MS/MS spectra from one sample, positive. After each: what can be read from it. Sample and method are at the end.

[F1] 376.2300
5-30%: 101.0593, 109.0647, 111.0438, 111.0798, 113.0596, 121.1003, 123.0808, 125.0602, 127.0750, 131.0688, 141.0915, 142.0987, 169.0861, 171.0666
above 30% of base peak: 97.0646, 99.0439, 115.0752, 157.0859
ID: Candidate ion formulas, none certain: C16H35NNaO7+ (score 0.76, explains 88%). The first would be C16H35NO7 as [M+Na]+. If C16H35NNaO7+: peaks explained: 169.0861 C9H13O3+, 157.0859 C8H13O3+, 141.0915 C8H13O2+, 127.0750 C7H11O2+, 125.0602 C7H9O2+, 123.0808 C8H11O+, 121.1003 C9H13+, 115.0752 C6H11O2+, 113.0596 C6H9O2+, 111.0798 C7H11O+, 111.0438 C6H7O2+, 109.0647 C7H9O+, 101.0593 C5H9O2+, 99.0439 C5H7O2+, 97.0646 C6H9O+. Retention time: 4.1 min.

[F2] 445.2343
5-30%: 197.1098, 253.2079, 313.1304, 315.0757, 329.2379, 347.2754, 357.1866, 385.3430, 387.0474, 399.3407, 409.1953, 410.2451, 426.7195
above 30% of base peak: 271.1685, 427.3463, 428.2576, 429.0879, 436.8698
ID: Best ion formula, uncertain: C24H33N2O6+. A better scan would help confirm this. Some main peaks are unassigned, so the spectrum may be mixed. Retention time: 3.8 min.

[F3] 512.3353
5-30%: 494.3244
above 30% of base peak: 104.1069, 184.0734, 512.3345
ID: Tentatively the lipid LPC 16:0;O (C24H50NO8P, [M+H]+). (p = 0.99). Retention time: 3.6 min.
Fragment ions: 104.1069: C5H14NO+; 184.0734: C5H15NO4P+; 494.3244: C24H49NO7P+ (H2O lost); 512.3345: precursor

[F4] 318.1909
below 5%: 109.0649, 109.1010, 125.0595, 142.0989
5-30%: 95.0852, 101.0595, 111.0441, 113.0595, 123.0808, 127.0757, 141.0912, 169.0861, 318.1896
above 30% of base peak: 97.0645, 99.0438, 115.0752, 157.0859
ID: Ion C15H28NO6+, likely [M+NH4]+ of C15H24O6; structure open. (p = 0.88). Retention time: 4.1 min.
Fragment ions: 95.0852: C7H11+; 97.0645: C6H9O+; 99.0438: C5H7O2+; 101.0595: C5H9O2+; 109.0649: C7H9O+; 109.1010: C8H13+; 111.0441: C6H7O2+; 113.0595: C6H9O2+; 115.0752: C6H11O2+; 123.0808: C8H11O+; 125.0595: C7H9O2+; 127.0757: C7H11O2+; 141.0912: C8H13O2+; 157.0859: C8H13O3+; 169.0861: C9H13O3+; 318.1896: precursor
Candidates for C15H24O6 [M+NH4]+, with the chance of each: CC=COC1C(C2COC(C)(C)O2)OC2OC(C)(C)OC21 0.11; other 0.89

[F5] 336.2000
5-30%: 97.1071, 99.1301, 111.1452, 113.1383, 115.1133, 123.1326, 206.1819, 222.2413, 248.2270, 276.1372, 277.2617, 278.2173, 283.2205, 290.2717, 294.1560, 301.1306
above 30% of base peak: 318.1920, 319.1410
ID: Not annotated. Retention time: 3.9 min.

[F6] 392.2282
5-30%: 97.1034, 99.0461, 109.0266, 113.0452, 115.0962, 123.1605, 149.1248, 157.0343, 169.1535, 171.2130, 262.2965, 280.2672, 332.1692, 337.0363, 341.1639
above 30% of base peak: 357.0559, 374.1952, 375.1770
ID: Best ion formula, uncertain: C18H34NO8+. A better scan would help confirm this. Retention time: 3.9 min.

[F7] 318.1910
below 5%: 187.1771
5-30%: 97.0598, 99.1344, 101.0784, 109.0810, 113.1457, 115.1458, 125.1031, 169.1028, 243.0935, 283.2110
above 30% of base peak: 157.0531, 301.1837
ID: Best ion formula, uncertain: C15H28NO6+. A better scan would help confirm this. Some main peaks are unassigned, so the spectrum may be mixed. Retention time: 3.7 min.

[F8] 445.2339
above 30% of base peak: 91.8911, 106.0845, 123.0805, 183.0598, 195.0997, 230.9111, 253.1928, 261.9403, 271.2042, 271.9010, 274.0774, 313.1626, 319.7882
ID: Best ion formula, uncertain: C24H33N2O6+. A better scan would help confirm this. Retention time: 3.6 min.

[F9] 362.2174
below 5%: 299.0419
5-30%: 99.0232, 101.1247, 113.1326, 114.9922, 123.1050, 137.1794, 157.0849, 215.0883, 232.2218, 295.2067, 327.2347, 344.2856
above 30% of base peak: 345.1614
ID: Composition C17H32NO7+; not identified further. A better scan would help confirm this. Retention time: 4.2 min.

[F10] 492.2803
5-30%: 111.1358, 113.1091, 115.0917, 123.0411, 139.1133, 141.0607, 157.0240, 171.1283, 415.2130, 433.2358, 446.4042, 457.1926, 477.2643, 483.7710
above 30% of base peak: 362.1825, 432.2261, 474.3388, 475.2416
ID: Composition C23H42NO10+; not identified further. A better scan would help confirm this. Retention time: 3.6 min.

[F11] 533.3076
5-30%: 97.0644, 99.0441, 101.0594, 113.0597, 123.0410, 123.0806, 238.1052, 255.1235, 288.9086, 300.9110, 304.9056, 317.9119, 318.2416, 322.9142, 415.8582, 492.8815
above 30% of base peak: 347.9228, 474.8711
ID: By mass alone: 123.0806 C8H11O+, 113.0597 C6H9O2+, 101.0594 C5H9O2+, 99.0441 C5H7O2+. Retention time: 4.0 min.

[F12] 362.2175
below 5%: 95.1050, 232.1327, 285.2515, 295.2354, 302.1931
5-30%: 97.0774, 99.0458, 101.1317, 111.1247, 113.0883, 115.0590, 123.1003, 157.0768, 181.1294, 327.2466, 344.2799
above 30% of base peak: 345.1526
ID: Composition C17H32NO7+; not identified further. A better scan would help confirm this. Some main peaks are unassigned, so the spectrum may be mixed. Retention time: 3.8 min.

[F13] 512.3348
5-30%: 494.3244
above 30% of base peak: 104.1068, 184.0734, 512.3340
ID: Tentatively the lipid LPC 16:0;O (C24H50NO8P, [M+H]+). (p = 0.99). Retention time: 3.8 min.
Fragment ions: 104.1068: C5H14NO+; 184.0734: C5H15NO4P+; 494.3244: C24H49NO7P+ (H2O lost); 512.3340: precursor

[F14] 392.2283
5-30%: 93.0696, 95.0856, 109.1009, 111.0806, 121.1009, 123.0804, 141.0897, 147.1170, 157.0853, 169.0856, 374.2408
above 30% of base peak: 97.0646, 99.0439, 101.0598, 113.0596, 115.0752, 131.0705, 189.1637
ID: Best ion formula, uncertain: C18H34NO8+. (p = 0.64). Retention time: 4.1 min.
Fragment ions: 93.0696: C7H9+; 95.0856: C7H11+; 97.0646: C6H9O+; 99.0439: C5H7O2+; 101.0598: C5H9O2+; 109.1009: C8H13+; 111.0806: C7H11O+; 113.0596: C6H9O2+; 115.0752: C6H11O2+; 121.1009: C9H13+; 123.0804: C8H11O+; 131.0705: C6H11O3+; 147.1170: C11H15+; 157.0853: C8H13O3+; 169.0856: C9H13O3+; 189.1637: C14H21+

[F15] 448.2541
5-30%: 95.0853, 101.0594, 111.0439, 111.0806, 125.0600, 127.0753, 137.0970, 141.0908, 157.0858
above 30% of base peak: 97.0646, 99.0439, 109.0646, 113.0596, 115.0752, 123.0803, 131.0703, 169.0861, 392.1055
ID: By mass alone: 157.0858 C8H13O3+, 141.0908 C8H13O2+, 131.0703 C6H11O3+, 127.0753 C7H11O2+, 125.0600 C7H9O2+, 123.0803 C8H11O+, 115.0752 C6H11O2+, 113.0596 C6H9O2+, 111.0806 C7H11O+, 111.0439 C6H7O2+, 109.0646 C7H9O+, 101.0594 C5H9O2+, 99.0439 C5H7O2+, 97.0646 C6H9O+, 95.0853 C7H11+. Retention time: 4.2 min.

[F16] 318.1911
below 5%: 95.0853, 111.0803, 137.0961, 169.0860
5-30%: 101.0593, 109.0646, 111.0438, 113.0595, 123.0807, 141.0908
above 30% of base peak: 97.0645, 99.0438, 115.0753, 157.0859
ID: Ion C15H28NO6+, likely [M+NH4]+ of C15H24O6; structure open. (p = 0.88). Retention time: 4.2 min.
Fragment ions: 95.0853: C7H11+; 97.0645: C6H9O+; 99.0438: C5H7O2+; 101.0593: C5H9O2+; 109.0646: C7H9O+; 111.0438: C6H7O2+; 111.0803: C7H11O+; 113.0595: C6H9O2+; 115.0753: C6H11O2+; 123.0807: C8H11O+; 137.0961: C9H13O+; 141.0908: C8H13O2+; 157.0859: C8H13O3+; 169.0860: C9H13O3+
Candidates for C15H24O6 [M+NH4]+, with the chance of each: CC=COC1C(C2COC(C)(C)O2)OC2OC(C)(C)OC21 0.11; other 0.89

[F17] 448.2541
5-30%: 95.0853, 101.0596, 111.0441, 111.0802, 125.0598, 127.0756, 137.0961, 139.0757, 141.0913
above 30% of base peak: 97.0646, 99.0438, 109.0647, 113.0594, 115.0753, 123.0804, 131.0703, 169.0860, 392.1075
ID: Best ion formula, uncertain: C21H38NO9+. (p = 0.59). Retention time: 4.0 min.
Fragment ions: 95.0853: C7H11+; 97.0646: C6H9O+; 99.0438: C5H7O2+; 101.0596: C5H9O2+; 109.0647: C7H9O+; 111.0441: C6H7O2+; 111.0802: C7H11O+; 113.0594: C6H9O2+; 115.0753: C6H11O2+; 123.0804: C8H11O+; 125.0598: C7H9O2+; 127.0756: C7H11O2+; 131.0703: C6H11O3+; 137.0961: C9H13O+; 139.0757: C8H11O2+; 141.0913: C8H13O2+; 169.0860: C9H13O3+

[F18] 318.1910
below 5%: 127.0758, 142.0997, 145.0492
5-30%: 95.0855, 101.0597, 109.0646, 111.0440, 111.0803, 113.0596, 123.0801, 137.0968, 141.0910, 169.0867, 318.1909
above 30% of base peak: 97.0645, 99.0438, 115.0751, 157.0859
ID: Ion C15H28NO6+, likely [M+NH4]+ of C15H24O6; structure open. (p = 0.87). Retention time: 3.7 min.
Fragment ions: 95.0855: C7H11+; 97.0645: C6H9O+; 99.0438: C5H7O2+; 101.0597: C5H9O2+; 109.0646: C7H9O+; 111.0440: C6H7O2+; 111.0803: C7H11O+; 113.0596: C6H9O2+; 115.0751: C6H11O2+; 123.0801: C8H11O+; 127.0758: C7H11O2+; 137.0968: C9H13O+; 141.0910: C8H13O2+; 145.0492: C6H9O4+; 157.0859: C8H13O3+; 169.0867: C9H13O3+; 318.1909: precursor
Candidates for C15H24O6 [M+NH4]+, with the chance of each: CC=COC1C(C2COC(C)(C)O2)OC2OC(C)(C)OC21 0.11; other 0.89

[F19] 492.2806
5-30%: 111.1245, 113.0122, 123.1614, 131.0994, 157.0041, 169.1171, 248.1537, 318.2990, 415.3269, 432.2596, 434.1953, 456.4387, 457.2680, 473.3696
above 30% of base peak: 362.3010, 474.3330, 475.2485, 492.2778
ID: Composition C23H42NO10+; not identified further. A better scan would help confirm this. Retention time: 3.9 min.

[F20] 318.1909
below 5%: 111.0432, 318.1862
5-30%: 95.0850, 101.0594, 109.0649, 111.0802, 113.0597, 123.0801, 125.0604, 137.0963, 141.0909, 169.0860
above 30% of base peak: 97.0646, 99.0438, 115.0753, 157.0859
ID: Ion C15H28NO6+, likely [M+NH4]+ of C15H24O6; structure open. (p = 0.88). Retention time: 3.9 min.
Fragment ions: 95.0850: C7H11+; 97.0646: C6H9O+; 99.0438: C5H7O2+; 101.0594: C5H9O2+; 109.0649: C7H9O+; 111.0432: C6H7O2+; 111.0802: C7H11O+; 113.0597: C6H9O2+; 115.0753: C6H11O2+; 123.0801: C8H11O+; 125.0604: C7H9O2+; 137.0963: C9H13O+; 141.0909: C8H13O2+; 157.0859: C8H13O3+; 169.0860: C9H13O3+
Candidates for C15H24O6 [M+NH4]+, with the chance of each: CC=COC1C(C2COC(C)(C)O2)OC2OC(C)(C)OC21 0.11; other 0.89

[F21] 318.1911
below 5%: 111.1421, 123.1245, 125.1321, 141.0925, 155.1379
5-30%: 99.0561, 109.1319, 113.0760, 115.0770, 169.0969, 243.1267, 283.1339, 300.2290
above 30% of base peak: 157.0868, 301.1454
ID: Composition C15H28NO6+; not identified further. A better scan would help confirm this. Some main peaks are unassigned, so the spectrum may be mixed. Retention time: 4.3 min.

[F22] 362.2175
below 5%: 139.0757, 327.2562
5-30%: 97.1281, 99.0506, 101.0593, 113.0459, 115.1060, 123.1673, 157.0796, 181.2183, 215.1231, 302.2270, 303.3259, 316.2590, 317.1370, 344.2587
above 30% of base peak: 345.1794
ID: Composition C17H32NO7+; not identified further. A better scan would help confirm this. Retention time: 3.6 min.

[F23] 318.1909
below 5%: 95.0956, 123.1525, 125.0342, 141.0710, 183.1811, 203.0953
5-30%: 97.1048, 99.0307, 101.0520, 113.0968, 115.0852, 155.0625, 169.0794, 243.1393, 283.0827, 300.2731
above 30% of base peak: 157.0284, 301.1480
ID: Composition C15H28NO6+; not identified further. A better scan would help confirm this. Some main peaks are unassigned, so the spectrum may be mixed. Retention time: 4.1 min.

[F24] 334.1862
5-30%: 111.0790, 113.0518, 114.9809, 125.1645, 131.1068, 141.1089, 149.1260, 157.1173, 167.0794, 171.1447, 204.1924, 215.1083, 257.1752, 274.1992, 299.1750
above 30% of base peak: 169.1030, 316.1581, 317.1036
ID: Composition C15H28NO7+; not identified further. A better scan would help confirm this. Retention time: 3.7 min.

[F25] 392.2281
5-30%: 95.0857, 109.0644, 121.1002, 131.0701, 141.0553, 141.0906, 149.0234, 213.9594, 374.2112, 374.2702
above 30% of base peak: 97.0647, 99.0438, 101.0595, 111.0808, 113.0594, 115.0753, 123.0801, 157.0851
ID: Best ion formula, uncertain: C18H34NO8+. (p = 0.64). Retention time: 3.8 min.
Fragment ions: 95.0857: C7H11+; 97.0647: C6H9O+; 99.0438: C5H7O2+; 101.0595: C5H9O2+; 109.0644: C7H9O+; 111.0808: C7H11O+; 113.0594: C6H9O2+; 115.0753: C6H11O2+; 121.1002: C9H13+; 123.0801: C8H11O+; 131.0701: C6H11O3+; 141.0553: C7H9O3+; 141.0906: C8H13O2+; 149.0234: C8H5O3+; 157.0851: C8H13O3+

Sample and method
Species: Homo sapiens
MS platform: LTQ Velos ETD
Material: blood plasma
Clinical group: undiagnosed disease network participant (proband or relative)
Method: LC-MS/MS lipidomics, positive mode
Study: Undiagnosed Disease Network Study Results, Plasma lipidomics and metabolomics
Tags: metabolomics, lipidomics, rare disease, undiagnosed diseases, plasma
